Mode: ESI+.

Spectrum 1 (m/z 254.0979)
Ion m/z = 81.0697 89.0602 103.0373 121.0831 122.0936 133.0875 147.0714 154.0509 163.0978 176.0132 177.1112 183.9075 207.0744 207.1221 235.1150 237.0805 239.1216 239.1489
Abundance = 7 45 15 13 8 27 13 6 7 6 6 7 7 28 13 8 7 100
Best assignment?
Fragments with one fitting formula: 89.0602 C4H9O2+, 81.0697 C6H9+. Retention 1.8 min.

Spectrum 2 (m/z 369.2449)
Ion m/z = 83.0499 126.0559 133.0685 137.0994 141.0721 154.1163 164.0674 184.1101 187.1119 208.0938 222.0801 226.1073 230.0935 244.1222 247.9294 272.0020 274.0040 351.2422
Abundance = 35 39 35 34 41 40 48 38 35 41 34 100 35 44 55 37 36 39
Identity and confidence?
Fragments with one fitting formula: 83.0499 C5H7O+. Retention 2.0 min.

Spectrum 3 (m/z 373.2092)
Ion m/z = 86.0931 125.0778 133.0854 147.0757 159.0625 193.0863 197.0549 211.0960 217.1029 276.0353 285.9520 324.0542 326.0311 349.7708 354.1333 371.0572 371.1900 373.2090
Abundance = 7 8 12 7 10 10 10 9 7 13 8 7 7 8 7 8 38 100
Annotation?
Fragments with one fitting formula: 147.0757 C5H11N2O3+. Retention 2.0 min.

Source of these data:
Species: Homo sapiens
Instrument: maXis
Study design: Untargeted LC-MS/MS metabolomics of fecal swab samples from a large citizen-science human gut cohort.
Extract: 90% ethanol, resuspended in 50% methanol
Clinical group: unhealthy (not otherwise specified)
Material: feces
Project: AmericanGut3K dataset
Accession: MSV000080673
